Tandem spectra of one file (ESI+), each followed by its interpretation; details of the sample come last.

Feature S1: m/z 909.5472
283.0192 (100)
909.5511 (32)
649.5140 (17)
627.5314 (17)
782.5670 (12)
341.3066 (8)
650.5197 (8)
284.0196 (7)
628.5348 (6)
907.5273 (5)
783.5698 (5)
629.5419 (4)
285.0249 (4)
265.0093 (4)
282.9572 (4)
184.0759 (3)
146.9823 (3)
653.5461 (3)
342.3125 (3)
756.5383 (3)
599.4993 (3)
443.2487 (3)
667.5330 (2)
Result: Ion C47H83NaO13P+, likely [M+Na]+ of C47H83O13P; structure open. Class: Glycerophospholipids. RT = 8.0 min.
Peak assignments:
  283.0192 = C6H13NaO9P+
  341.3066 = C21H41O3+
  909.5511 = C47H83NaO13P+ (precursor)

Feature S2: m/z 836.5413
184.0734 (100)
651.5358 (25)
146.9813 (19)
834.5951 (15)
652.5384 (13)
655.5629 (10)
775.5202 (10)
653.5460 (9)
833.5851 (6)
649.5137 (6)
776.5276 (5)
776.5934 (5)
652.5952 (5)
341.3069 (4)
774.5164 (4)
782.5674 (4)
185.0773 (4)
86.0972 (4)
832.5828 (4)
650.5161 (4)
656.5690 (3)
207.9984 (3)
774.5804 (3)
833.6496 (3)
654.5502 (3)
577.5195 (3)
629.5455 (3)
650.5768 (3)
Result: Lipid PS 40:6 (C46H78NO10P, [M+H]+); chains and positions are not fixed. A better scan would help confirm this. RT = 8.3 min.
Peak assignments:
  184.0734 = C5H15NO4P+
  341.3069 = C21H41O3+
  776.5276 = C44H75NO8P+ (loss of C2H4O2)

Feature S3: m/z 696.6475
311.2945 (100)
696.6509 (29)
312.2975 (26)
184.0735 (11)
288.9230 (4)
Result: Ion formula probably C43H86NO5+. RT = 8.0 min.
Candidates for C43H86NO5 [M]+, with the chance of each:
  2-hydroxyethyl-methyl-bis(2-octadecanoyloxyethyl)azanium, CCCCCCCCCCCCCCCCCC(=O)OCC[N+](C)(CCO)CCOC(=O)CCCCCCCCCCCCCCCCC 0.48
  other 0.52
Peak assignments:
  184.0735 = C9H12O4+•
  311.2945 = C20H39O2+
  696.6509 = C43H86NO5+ (precursor)

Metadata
Mass spectrometer: impact
Run details: a blank or control run
Method: C18 RP-UHPLC positive maXis Impact
